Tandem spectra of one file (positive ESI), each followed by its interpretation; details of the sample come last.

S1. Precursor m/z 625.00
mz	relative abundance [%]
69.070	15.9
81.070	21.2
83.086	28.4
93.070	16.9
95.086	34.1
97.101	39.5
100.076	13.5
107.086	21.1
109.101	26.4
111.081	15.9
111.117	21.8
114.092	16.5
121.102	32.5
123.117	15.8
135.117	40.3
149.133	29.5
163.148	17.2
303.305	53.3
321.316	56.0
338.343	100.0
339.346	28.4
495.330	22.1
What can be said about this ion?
Reads as siloxane background ion. This scan alone may not settle the call. (p = 0.93). It comes off at 12.7 min.

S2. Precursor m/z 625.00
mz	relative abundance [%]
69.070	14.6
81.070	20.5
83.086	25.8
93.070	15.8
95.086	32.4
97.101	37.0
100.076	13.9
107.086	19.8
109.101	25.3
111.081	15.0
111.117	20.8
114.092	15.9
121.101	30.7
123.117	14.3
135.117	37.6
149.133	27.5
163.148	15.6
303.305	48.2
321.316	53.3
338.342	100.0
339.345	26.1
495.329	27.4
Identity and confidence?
Reads as siloxane background ion. This scan alone may not settle the call. (p = 0.93). It comes off at 12.7 min.

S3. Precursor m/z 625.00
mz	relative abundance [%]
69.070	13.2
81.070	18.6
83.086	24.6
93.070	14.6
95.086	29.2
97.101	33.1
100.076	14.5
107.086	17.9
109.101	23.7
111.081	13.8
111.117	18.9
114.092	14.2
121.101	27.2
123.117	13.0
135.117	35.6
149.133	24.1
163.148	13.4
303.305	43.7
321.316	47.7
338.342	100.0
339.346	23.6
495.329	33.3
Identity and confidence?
Reads as siloxane background ion. This scan alone may not settle the call. (p = 0.93). It comes off at 12.7 min.

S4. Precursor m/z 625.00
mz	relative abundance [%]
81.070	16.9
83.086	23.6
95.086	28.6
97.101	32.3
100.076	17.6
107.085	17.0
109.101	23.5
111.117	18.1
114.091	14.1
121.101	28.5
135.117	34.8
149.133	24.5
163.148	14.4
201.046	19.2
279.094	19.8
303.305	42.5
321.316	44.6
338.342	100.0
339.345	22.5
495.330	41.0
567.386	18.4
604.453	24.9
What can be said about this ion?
Reads as siloxane background ion. This scan alone may not settle the call. (p = 0.93). It comes off at 12.7 min.

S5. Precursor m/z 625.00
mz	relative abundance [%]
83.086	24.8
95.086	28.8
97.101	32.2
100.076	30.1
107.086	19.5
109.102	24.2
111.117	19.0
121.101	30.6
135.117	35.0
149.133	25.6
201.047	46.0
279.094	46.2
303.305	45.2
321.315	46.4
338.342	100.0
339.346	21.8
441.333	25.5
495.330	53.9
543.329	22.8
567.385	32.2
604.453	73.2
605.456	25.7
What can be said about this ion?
Reads as siloxane background ion. This scan alone may not settle the call. (p = 0.93). It comes off at 12.7 min.

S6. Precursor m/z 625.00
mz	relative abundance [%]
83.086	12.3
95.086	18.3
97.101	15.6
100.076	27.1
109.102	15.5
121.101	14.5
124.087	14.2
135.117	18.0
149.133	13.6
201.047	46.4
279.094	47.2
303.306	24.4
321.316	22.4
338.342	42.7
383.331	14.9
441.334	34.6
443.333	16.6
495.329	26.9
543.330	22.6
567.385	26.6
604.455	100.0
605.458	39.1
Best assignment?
Reads as siloxane background ion. This scan alone may not settle the call. (p = 0.93). It comes off at 12.7 min.

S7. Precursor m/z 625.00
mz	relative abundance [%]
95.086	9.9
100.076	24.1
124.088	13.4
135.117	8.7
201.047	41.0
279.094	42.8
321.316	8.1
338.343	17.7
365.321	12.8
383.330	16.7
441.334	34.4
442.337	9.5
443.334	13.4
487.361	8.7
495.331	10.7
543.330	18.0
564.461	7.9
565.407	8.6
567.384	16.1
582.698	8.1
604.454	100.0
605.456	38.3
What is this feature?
Reads as siloxane background ion. This scan alone may not settle the call. (p = 0.93). It comes off at 12.7 min.

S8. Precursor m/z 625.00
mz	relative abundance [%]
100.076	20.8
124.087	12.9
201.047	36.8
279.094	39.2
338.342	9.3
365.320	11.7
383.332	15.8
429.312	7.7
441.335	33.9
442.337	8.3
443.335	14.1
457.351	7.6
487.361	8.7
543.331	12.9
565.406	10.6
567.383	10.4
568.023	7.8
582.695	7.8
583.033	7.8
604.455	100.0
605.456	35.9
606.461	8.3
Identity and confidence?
Reads as siloxane background ion. This scan alone may not settle the call. (p = 0.93). It comes off at 12.7 min.

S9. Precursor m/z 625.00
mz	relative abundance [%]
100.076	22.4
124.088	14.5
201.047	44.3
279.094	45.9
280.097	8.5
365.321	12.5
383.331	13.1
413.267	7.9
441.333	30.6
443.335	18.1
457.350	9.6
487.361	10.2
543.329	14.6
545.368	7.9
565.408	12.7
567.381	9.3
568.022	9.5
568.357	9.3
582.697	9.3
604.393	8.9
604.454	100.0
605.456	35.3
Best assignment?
Reads as siloxane background ion. This scan alone may not settle the call. (p = 0.93). It comes off at 12.7 min.

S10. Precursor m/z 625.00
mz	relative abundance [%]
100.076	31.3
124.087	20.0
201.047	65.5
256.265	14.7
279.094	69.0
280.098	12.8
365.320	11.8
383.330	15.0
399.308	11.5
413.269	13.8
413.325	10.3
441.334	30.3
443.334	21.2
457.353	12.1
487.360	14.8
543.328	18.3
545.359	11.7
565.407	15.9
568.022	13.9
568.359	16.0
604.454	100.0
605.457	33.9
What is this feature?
Reads as siloxane background ion. This scan alone may not settle the call. (p = 0.93). It comes off at 12.7 min.

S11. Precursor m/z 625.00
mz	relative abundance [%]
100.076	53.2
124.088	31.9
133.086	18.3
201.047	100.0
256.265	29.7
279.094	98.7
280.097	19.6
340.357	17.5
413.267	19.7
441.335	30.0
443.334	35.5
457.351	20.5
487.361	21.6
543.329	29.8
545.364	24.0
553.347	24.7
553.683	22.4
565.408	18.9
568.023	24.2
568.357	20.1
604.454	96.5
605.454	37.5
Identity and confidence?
Reads as siloxane background ion. This scan alone may not settle the call. (p = 0.93). It comes off at 12.7 min.

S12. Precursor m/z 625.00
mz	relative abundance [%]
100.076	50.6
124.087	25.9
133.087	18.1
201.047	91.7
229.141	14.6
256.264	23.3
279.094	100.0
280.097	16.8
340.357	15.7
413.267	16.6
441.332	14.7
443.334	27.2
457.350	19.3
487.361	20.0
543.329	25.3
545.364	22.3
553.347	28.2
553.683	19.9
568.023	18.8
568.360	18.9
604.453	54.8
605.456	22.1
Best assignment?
Reads as siloxane background ion. This scan alone may not settle the call. (p = 0.93). It comes off at 12.7 min.

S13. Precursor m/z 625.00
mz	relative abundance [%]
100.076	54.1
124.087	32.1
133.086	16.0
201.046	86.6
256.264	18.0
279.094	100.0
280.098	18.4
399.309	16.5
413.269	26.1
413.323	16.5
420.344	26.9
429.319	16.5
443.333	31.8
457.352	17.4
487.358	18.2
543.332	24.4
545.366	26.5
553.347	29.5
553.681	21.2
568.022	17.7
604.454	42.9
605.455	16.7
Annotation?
Reads as siloxane background ion. This scan alone may not settle the call. (p = 0.93). It comes off at 12.7 min.

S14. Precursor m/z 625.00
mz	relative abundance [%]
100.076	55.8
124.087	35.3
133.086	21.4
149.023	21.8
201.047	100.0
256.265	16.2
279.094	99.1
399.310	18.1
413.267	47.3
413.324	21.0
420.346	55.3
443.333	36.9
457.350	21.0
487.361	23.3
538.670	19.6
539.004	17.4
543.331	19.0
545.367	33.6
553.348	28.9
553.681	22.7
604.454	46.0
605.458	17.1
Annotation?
Reads as siloxane background ion. This scan alone may not settle the call. (p = 0.93). It comes off at 12.8 min.

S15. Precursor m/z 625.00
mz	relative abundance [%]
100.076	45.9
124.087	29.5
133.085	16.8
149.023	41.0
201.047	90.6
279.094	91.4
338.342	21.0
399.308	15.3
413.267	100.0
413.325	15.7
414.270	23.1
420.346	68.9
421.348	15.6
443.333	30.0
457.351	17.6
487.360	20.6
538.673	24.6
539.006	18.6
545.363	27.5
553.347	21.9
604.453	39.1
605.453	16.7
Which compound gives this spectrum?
Reads as siloxane background ion. This scan alone may not settle the call. (p = 0.93). It comes off at 12.8 min.

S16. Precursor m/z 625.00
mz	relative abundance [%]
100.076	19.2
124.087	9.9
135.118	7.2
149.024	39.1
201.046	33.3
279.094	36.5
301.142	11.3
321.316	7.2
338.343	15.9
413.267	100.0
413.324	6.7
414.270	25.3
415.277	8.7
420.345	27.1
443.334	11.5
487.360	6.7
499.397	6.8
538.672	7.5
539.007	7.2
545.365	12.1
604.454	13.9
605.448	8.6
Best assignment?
Reads as siloxane background ion. This scan alone may not settle the call. (p = 0.93). It comes off at 12.8 min.

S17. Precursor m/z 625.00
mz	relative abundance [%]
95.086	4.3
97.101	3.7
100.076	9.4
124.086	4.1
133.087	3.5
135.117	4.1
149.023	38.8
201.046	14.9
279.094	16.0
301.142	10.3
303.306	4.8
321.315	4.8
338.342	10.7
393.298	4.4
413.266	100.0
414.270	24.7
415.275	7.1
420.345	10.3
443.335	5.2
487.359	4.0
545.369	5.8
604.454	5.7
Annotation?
Reads as siloxane background ion. This scan alone may not settle the call. (p = 0.93). It comes off at 12.8 min.

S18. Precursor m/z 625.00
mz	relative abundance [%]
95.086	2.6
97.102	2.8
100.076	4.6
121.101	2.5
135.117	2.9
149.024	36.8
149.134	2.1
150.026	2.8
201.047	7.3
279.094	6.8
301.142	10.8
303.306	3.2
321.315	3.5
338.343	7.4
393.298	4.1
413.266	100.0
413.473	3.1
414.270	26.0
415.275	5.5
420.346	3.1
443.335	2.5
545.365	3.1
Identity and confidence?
Reads as siloxane background ion. This scan alone may not settle the call. (p = 0.93). It comes off at 12.8 min.

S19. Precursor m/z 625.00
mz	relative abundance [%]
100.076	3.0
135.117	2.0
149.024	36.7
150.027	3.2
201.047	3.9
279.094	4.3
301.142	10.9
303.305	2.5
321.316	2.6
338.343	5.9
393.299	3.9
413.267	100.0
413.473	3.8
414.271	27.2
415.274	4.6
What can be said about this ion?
Reads as siloxane background ion. This scan alone may not settle the call. (p = 0.93). It comes off at 12.8 min.

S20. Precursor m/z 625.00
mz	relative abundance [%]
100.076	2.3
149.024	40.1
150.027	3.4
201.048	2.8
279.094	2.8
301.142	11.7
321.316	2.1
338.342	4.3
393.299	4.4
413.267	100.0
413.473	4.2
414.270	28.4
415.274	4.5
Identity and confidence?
Reads as siloxane background ion. This scan alone may not settle the call. (p = 0.93). It comes off at 12.8 min.

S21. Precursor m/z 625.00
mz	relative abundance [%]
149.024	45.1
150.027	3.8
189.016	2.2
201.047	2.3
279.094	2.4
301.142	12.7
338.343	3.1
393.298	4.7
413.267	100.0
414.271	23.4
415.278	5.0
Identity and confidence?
Reads as siloxane background ion. This scan alone may not settle the call. (p = 0.93). It comes off at 12.8 min.

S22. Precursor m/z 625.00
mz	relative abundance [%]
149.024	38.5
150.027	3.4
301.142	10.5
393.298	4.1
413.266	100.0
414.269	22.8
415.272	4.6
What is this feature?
Reads as siloxane background ion. This scan alone may not settle the call. (p = 0.93). It comes off at 12.8 min.

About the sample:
Source given for the study: cover crops
This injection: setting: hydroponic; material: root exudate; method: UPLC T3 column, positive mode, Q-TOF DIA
Data set: CoverCrop RootExudates LCMS/MS DIA
Accession: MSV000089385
